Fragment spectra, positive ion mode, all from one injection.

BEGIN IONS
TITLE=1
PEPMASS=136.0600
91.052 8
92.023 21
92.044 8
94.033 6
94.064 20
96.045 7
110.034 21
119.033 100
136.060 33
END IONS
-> Tentative composition C4H10NO4+. Estimated probability 0.87. RT = 20 s.
Peak formulas, by exact mass: 136.060 precursor; 119.033 C4H7O4+ (NH3 lost)

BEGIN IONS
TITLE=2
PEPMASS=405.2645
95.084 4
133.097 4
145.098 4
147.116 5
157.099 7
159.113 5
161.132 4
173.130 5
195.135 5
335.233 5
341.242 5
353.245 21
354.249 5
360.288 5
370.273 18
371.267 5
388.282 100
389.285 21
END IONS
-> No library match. No formula scored well. Small ions: 173.130 C13H17+, 157.099 C12H13+, 147.116 C11H15+. RT = 245 s

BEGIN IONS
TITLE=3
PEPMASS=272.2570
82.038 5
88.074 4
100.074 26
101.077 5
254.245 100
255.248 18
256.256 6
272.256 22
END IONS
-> Tentative composition C16H34NO2+. This ion alone may not settle the call. Estimated probability 0.61. RT = 315 s.
Peak formulas, by exact mass: 272.256 precursor; 254.245 C16H32NO+ (H2O lost); 100.074 C5H10NO+ (C11H24O lost)

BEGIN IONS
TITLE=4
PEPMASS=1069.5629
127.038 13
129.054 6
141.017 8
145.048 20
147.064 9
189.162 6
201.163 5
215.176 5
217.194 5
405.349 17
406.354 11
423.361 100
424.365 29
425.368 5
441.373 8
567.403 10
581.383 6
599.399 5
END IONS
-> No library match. No formula scored well. Small ions: 129.054 C6H9O3+, 127.038 C6H7O3+. RT = 321 s

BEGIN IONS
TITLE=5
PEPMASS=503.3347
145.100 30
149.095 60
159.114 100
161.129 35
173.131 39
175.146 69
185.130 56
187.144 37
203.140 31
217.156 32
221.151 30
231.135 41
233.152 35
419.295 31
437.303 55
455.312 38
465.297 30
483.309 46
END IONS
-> C30H47O6+; most likely C30H46O6 as [M+H]+. No structure assigned. Estimated probability 0.89. RT = 323 s.
Peak formulas, by exact mass: 455.312 C29H43O4+ (CH4O2 lost); 233.152 C15H21O2+; 231.135 C15H19O2+; 221.151 C14H21O2+; 217.156 C15H21O+; 185.130 C14H17+; 175.146 C13H19+; 173.131 C13H17+; 149.095 C10H13O+; 145.100 C11H13+

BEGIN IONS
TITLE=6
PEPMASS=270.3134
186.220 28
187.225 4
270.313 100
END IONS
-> Ion formula C18H40N+; adduct and structure open. Likely class: Organonitrogen compounds. Estimated probability 1.00. RT = 358 s.
Peak formulas, by exact mass: 270.313 precursor; 186.220 C12H28N+ (C6H12 lost)

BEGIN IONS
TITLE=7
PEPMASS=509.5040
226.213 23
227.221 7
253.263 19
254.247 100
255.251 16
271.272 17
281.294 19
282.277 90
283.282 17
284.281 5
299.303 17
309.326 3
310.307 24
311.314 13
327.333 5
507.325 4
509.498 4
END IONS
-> Ion formula C32H65N2O2+; adduct and structure open. Estimated probability 0.99. RT = 629 s.
Peak formulas, by exact mass: 509.498 precursor; 327.333 C20H43N2O+ (C12H22O lost); 310.307 C20H40NO+ (C12H25NO lost); 299.303 C18H39N2O+; 282.277 C18H36NO+; 271.272 C16H35N2O+; 226.213 C14H28NO+

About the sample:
Organism or sample type: Mus musculus
Mass spectrometer: maXis
Material: fecal pellet
Latitude and longitude as deposited: 34.15 N, 118.14 W
Method: C18 UHPLC maXis positive
Extract: 50% methanol
Genotype: ChAT-Cre
Time: pre-injection day 1
Treatment: DREADD stimulation
Data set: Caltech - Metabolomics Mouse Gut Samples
Keywords: mouse, fecal, cecum
Accession: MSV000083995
